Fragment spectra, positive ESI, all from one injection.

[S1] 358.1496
179.0701 100 C10H11O3+; 196.0965 69 C10H14NO3+; 180.0739 11; 151.0382 8 C8H7O3+; 151.0753 7 C9H11O2+;
123.0433 7 C7H7O2+; 197.0997 7; 161.0598 6 C10H9O2+; 358.1499 5 C16H24NO8+ precursor; 153.0543 4 C8H9O3+;
139.0385 4 C7H7O3+; 178.0863 4 C10H12NO2+; 181.0963 2; 85.0284 2; 97.0284 2;
133.0641 2; 199.1085 2; 127.0389 2
ID: Best ion formula, uncertain: C16H24NO8+. It comes off at 0.5 min.

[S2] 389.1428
177.0546 100 C10H9O3+; 145.0280 56 C9H5O2+; 389.1423 26 C15H26NaO10+ precursor; 178.0571 10; 149.0594 9 C9H9O2+;
117.0342 6 C8H5O+; 185.0410 4 C6H10NaO5+; 146.0311 3; 162.0555 3; 216.1492 2;
227.0877 2; 387.1659 2; 233.1521 2; 228.0875 2; 175.1147 2;
230.1430 2; 327.1385 2; 245.1012 2
ID: Likely formula C15H26O10 ([M+Na]+, ion C15H26NaO10+). It comes off at 1.3 min.

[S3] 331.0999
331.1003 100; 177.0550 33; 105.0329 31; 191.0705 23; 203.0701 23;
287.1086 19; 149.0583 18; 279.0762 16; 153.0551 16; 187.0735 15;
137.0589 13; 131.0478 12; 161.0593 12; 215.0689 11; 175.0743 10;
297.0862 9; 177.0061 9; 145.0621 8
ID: Losses from the precursor: CO2 to 287.1086. Small ions: 105.0329 C7H5O+. Formula: undetermined. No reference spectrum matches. It comes off at 1.2 min.

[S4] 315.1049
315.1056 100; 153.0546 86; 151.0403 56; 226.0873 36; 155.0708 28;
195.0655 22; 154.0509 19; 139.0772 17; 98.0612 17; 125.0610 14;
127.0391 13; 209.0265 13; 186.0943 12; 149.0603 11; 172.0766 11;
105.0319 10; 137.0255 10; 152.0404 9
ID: Best ion formula, uncertain: C12H20NaO8+. It comes off at 0.6 min.

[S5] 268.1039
136.0610 100 C5H6N5+; 150.0558 14; 127.0393 13 C6H7O3+; 85.0277 11 C4H5O2+; 137.0644 8;
97.0279 8 C5H5O2+; 178.0576 8; 145.0491 7 C6H9O4+; 177.0536 7; 152.0558 6 C5H6N5O+;
146.0320 6; 109.0287 6 C6H5O2+; 145.0268 5; 149.0613 3; 69.0340 2;
266.1554 2; 87.0434 2; 122.0595 2
ID: [M+H]+ of C10H13N5O4; probably Adenosine, Nc1ncnc2c1ncn2C1OC(CO)C(O)C1O or a near isomer. It comes off at 0.4 min.
Possible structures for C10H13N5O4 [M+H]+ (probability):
  Adenosine, Nc1ncnc2c1ncn2C1OC(CO)C(O)C1O, p=48%
  Nc1ncnc2c1ncn2C(CO)OC(C=O)CO, p=5%
  none of these, p=47%

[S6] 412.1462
136.0614 100 C5H6N5+; 175.0599 36 C7H11O5+; 85.0285 15 C4H5O2+; 157.0489 14 C7H9O4+; 127.0388 12 C6H7O3+;
137.0627 7; 103.0391 5 C4H7O3+; 97.0280 4 C5H5O2+; 115.0388 4; 176.0631 3;
259.0813 3; 412.1462 2 C16H22N5O8+ precursor; 277.0912 2; 119.0356 2; 193.0503 2;
99.0434 1
ID: Best ion formula, uncertain: C16H22N5O8+. It comes off at 0.7 min.

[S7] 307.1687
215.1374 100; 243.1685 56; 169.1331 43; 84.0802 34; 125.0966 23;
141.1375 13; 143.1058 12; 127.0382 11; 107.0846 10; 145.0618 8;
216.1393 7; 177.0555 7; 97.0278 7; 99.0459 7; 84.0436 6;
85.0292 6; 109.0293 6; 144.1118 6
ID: Small ions: 169.1331 C9H17N2O+, 84.0802 C5H10N+. Formula: undetermined. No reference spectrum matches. It comes off at 1.1 min.

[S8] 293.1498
164.0699 100 C9H10NO2+; 222.0750 43 C11H12NO4+; 137.0597 40 C8H9O2+; 177.0548 37 C10H9O3+; 276.1233 28 C15H18NO4+;
206.0822 25; 152.0710 16 C8H10NO2+; 151.0727 13; 194.0800 12 C10H12NO3+; 163.0753 11 C10H11O2+;
248.1292 10; 293.1514 9 C15H21N2O4+ precursor; 165.0723 7; 105.0334 7 C7H5O+; 192.0669 6;
178.0591 6; 206.1151 5; 223.0770 5
ID: Best ion formula, uncertain: C15H21N2O4+. It comes off at 1.3 min.

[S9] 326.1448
162.0546 100 C9H8NO2+; 127.0391 16 C6H7O3+; 163.0581 10; 85.0283 9 C4H5O2+; 145.0492 7 C6H9O4+;
109.0283 7 C6H5O2+; 159.0283 6 C6H7O5+; 87.0080 4 C3H3O3+; 97.0282 4; 105.0183 4;
279.0744 3; 231.0500 3; 177.0539 3; 177.0085 2; 99.0447 2;
189.0409 2; 297.0846 2; 81.0336 2
ID: Best ion formula, uncertain: C12H24NO9+. The call may need more than this one scan. It comes off at 1.2 min.

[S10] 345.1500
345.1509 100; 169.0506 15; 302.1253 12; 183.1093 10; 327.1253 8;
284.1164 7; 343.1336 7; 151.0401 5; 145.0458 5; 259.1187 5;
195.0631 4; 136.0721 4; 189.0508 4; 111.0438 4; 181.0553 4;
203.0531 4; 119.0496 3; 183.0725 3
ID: Small ions: 169.0506 C9H5N4+, 111.0438 C6H7O2+. Formula: undetermined. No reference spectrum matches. It comes off at 1.0 min.

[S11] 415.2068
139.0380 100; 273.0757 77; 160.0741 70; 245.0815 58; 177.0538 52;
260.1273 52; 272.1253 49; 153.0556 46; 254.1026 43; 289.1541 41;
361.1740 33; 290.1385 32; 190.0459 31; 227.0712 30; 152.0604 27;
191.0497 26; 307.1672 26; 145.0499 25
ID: Losses from the precursor: 3 H2O to 361.1740. Formula: undetermined. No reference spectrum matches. It comes off at 0.4 min.

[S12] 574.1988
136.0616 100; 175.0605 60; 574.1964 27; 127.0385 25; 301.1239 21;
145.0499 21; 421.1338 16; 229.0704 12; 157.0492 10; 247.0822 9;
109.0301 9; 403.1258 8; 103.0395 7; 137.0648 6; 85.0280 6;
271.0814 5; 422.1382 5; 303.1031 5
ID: Small ions: 157.0492 C7H9O4+, 136.0616 C5H6N5+, 127.0385 C6H7O3+, 85.0280 C4H5O2+. Formula: undetermined. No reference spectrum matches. It comes off at 0.7 min.

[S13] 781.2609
153.0757 100 C5H13O5+; 175.0600 48 C7H11O5+; 115.0388 26 C5H7O3+; 135.0647 25 C5H11O4+; 97.0283 21 C5H5O2+;
157.0494 21 C7H9O4+; 255.0504 15 C11H11O7+; 217.0707 10 C9H13O6+; 211.0590 10 C10H11O5+; 117.0541 6 C5H9O3+;
269.0641 6; 309.1158 6; 133.0494 6 C5H9O4+; 154.0790 5; 229.0697 5 C10H13O6+;
325.1115 5 C12H21O10+; 285.1167 5 C10H21O9+; 231.0851 5 C10H15O6+
ID: Best ion formula, uncertain: C29H49O24+. It comes off at 0.4 min.

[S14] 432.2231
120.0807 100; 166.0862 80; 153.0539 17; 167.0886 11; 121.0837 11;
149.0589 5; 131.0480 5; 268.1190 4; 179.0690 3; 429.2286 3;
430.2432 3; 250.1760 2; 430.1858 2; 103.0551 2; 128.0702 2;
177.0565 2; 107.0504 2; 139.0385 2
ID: Small ions: 166.0862 C9H12NO2+, 120.0807 C8H10N+. Formula: undetermined. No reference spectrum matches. It comes off at 0.6 min.

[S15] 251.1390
163.0388 100 C9H7O3+ caffeoyl acylium; 135.0437 23 C8H7O2+ (*C=Cc1ccc(O)c(O)c1); 145.0281 14; 117.0334 13 C8H5O+; 164.0403 6;
161.0587 3; 143.0507 3; 146.0335 3; 107.0473 2; 136.0492 2;
89.0385 2; 175.0743 2; 105.0322 2; 234.1115 2; 118.0383 2;
72.0786 1; 97.0321 1; 115.0552 1
ID: [M+H]+ of C13H18N2O3, probably Caffeoyl putrescin, NCCCCNC(=O)C=Cc1ccc(O)c(O)c1. Likely class: Cinnamic acids and derivatives. It comes off at 0.8 min.
Possible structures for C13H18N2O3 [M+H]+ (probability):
  Caffeoyl putrescin, NCCCCNC(=O)C=Cc1ccc(O)c(O)c1, p=88%
  none of these, p=12%

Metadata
Source given for the study: food metagenome
MS platform: maXis
Method: dilution 1x
Extract: ethanol
Dataset: GFOP - Food - Plate16 fruit/veg
